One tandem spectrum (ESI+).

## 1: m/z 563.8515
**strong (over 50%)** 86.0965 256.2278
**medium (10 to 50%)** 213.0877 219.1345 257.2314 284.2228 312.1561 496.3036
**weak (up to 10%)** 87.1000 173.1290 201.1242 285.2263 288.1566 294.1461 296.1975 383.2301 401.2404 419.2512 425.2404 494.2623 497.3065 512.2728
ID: Small ions: 173.1290 C8H17N2O2+, 86.0965 C5H12N+. Formula: undetermined. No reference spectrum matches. Retention time: 1611 s.

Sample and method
Organism: Pseudomonas aurantiaca
Mass spectrometer: maXis
Preparation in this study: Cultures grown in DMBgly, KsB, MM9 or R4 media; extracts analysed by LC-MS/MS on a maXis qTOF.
Strain: PB-St2
Medium: KsB
Data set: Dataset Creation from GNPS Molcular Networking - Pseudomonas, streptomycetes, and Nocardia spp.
